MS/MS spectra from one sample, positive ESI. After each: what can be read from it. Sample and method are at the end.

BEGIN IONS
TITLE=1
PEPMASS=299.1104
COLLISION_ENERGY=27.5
57.071 3 C4H9+
62.983 10
69.071 3 C5H9+
80.949 4
95.086 5 C7H11+
97.005 3
97.008 5
97.102 3 C7H13+
107.086 3 C8H11+ loss of C4H9NaO7
109.102 5 C8H13+ loss of C4H7NaO7
111.081 3 C7H11O+ loss of C5H9NaO6
123.042 7 C5H8NaO2+ loss of C7H12O5
133.102 3 C10H13+ loss of C2H7NaO7
137.096 3 C9H13O+ loss of C3H7NaO6
163.034 3
211.058 9 C8H12NaO5+ loss of C4H8O2
231.061 4
239.090 4 C10H16NaO5+ loss of C2H4O2
239.127 3
255.133 9
271.079 4 C10H16NaO7+ loss of C2H4
299.110 100 C12H20NaO7+ precursor
END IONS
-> Ion formula C12H20NaO7+; adduct and structure open. A better scan would help confirm this. Estimated probability 0.97. Eluted at 27.0 min.

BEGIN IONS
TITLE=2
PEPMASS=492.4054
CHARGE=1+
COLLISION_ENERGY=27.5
57.071 3
60.082 5
71.086 3
74.097 4
88.113 3
97.007 6
102.128 100
107.050 22 C7H7O+
107.968 2
149.060 13 C9H9O2+
163.112 2
167.071 4
229.232 2
END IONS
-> Best ion formula, uncertain: C30H54NO4+. Estimated probability 0.88. Eluted at 27.0 min.

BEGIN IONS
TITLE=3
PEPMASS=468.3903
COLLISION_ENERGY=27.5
62.982 5
69.071 4 C5H9+
80.949 36
82.946 14
83.086 4 C6H11+
89.060 93
90.977 21
97.006 5
97.009 8
107.071 8 C4H11O3+
128.954 12
133.086 100
149.117 18 C7H17O3+
151.097 6 C6H15O4+
158.964 8
177.113 26
188.929 6
195.123 5 C8H19O5+
206.894 8
216.923 20
239.149 11 C10H23O6+
283.176 38 C12H27O7+ loss of C12H27N
END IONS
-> Likely formula C24H50O7 ([M+NH4]+, ion C24H54NO7+). Class: Organooxygen compounds. Estimated probability 0.80. Eluted at 27.0 min.
Chance of each structure for C24H50O7 [M+NH4]+: Hexaethylene glycol monododecyl ether, CCCCCCCCCCCCOCCOCCOCCOCCOCCOCCO: 29% | something else: 71%

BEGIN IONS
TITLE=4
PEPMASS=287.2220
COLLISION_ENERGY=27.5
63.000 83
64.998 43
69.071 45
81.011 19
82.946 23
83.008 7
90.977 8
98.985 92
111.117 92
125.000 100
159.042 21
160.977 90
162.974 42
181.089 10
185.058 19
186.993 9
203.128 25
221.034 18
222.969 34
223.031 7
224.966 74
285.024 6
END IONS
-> Likely formula C16H30O4 ([M+H]+, ion C16H31O4+). Much of the strong signal is not assigned to this ion. The spectrum may be mixed. Eluted at 27.0 min.

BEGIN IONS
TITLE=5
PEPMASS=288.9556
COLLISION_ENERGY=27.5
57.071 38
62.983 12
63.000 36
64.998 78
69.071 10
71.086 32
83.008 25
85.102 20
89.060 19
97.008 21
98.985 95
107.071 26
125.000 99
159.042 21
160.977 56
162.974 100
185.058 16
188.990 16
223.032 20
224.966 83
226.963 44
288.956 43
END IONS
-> No confident formula. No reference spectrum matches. The spectrum may be mixed. Eluted at 26.9 min.

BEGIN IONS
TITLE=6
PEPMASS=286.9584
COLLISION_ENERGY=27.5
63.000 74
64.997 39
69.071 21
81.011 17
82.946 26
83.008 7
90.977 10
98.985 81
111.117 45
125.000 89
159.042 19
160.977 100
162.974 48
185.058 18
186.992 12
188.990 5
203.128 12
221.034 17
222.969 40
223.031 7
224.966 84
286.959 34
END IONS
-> Tris(2-chloroethyl) phosphate, O=P(OCCCl)(OCCCl)OCCCl; C6H12Cl3O4P, [M+H]+. No standard was run. The selected precursor is its M+2 isotope peak. Estimated probability 0.92. Eluted at 26.9 min.

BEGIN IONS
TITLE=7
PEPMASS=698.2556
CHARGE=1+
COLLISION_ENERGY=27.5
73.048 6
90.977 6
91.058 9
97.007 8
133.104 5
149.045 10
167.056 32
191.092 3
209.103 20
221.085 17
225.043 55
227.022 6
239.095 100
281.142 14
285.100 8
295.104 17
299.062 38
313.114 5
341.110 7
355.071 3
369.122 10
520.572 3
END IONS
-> Likely siloxane background ion. Estimated probability 0.95. Eluted at 26.9 min.

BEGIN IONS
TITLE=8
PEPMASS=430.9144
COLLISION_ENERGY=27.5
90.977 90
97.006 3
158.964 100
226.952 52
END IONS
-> Likely salt cluster ion: C6H6O12Na7+. Estimated probability 0.84. Eluted at 26.9 min.

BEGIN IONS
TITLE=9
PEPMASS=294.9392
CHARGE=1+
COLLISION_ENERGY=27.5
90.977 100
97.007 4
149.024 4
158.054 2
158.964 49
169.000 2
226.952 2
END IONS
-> Likely inorganic or metal-containing ion. Estimated probability 0.80. Eluted at 27.0 min.

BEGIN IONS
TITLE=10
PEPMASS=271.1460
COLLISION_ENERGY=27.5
57.071 35 C4H9+
69.071 2
83.086 2
95.050 2
95.086 4 C7H11+ loss of C7H13O3P
97.007 2
101.060 2
109.102 3
113.060 3
123.042 2
123.081 2
135.003 8
147.117 5 C11H15+ loss of C3H9O3P
153.092 2
159.021 100 C6H8O3P+ loss of C8H16
176.908 4
197.079 5
215.084 23 C10H16O3P+ loss of C4H8
219.078 27
254.113 5
END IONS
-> Likely formula C14H23O3P ([M+H]+, ion C14H24O3P+). Class: Benzene and substituted derivatives. A better scan would help confirm this. Estimated probability 0.81. The spectrum may be mixed. Eluted at 26.9 min.
Chance of each structure for C14H23O3P [M+H]+: (2,4-ditert-butylphenyl) dihydrogen phosphite, CC(C)(C)c1ccc(OP(O)O)c(C(C)(C)C)c1: 29% | something else: 71%

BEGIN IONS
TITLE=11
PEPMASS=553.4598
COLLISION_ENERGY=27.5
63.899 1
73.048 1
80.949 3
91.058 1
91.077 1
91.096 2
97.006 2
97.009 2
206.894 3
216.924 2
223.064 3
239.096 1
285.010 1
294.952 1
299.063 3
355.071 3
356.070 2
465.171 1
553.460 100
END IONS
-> Ion formula C35H62NaO3+; adduct and structure open. Another ion of the same compound would help confirm this. Eluted at 27.0 min.

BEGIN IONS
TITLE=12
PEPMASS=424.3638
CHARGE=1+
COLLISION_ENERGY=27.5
57.071 6 C4H9+
62.983 5
69.071 5 C5H9+
71.925 3
78.920 3
80.949 4
85.868 4
89.060 100
97.007 10
99.045 3
107.071 6 C4H11O3+
133.086 100
149.024 6
149.117 13 C7H17O3+
151.097 12 C6H15O4+
171.142 3
177.112 17
195.123 10 C8H19O5+
237.963 3
239.149 65 C10H23O6+ loss of C12H27N
307.979 3
336.843 4
END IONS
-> [M+NH4]+ of C22H46O6; probably Laureth-5, CCCCCCCCCCCCOCCOCCOCCOCCOCCO or a near isomer. Class: Organooxygen compounds. Estimated probability 0.76. Eluted at 27.0 min.
Chance of each structure for C22H46O6 [M+NH4]+: Laureth-5, CCCCCCCCCCCCOCCOCCOCCOCCOCCO: 48% | CCCCCCCCCCC(C)OCCOCCOCCOCCOCCO: 17% | CCCCCCCCCC(CC)OCCOCCOCCOCCOCCO: 9% | CCCCCCCC(CCCC)OCCOCCOCCOCCOCCO: 4% | something else: 22%

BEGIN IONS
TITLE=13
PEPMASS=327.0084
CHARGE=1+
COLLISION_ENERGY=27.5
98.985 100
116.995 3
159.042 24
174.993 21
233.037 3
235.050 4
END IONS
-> Best ion formula, uncertain: C9H19Cl3O4P+. Eluted at 27.0 min.

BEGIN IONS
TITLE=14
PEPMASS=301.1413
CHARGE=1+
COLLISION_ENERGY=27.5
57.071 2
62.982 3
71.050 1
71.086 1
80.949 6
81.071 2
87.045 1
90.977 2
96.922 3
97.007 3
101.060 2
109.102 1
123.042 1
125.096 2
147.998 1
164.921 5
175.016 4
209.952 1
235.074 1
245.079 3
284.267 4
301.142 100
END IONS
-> Best ion formula, uncertain: C16H22NaO4+. A better scan would help confirm this. Eluted at 27.0 min.

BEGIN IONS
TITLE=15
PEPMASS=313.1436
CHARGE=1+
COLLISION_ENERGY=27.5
57.071 3
59.050 4
91.055 100 C7H7+
149.024 31 C8H5O3+ loss of C11H16O
159.021 8
191.071 5 C11H11O3+ loss of C8H10O
209.081 6 C11H13O4+ loss of C8H8
215.084 7
219.078 2
275.141 3
END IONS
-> [M+H]+ of C19H20O4; probably Benzyl butyl phthalate, CCCCOC(=O)c1ccccc1C(=O)OCc1ccccc1 or a near isomer. Class: Benzene and substituted derivatives. Estimated probability 0.83. Eluted at 26.9 min.
Chance of each structure for C19H20O4 [M+H]+: Benzyl butyl phthalate, CCCCOC(=O)c1ccccc1C(=O)OCc1ccccc1: 83% | something else: 17%

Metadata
Organism: Homo sapiens
Mass spectrometer: Thermo Q Exactive Orbitrap
Method: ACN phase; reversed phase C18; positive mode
Strain: TERT-hWA
Treatment: adipogenic differentiation cocktail
Time: day 12
Material: Adipocyte spheroids
Extract: ACN phase
Study: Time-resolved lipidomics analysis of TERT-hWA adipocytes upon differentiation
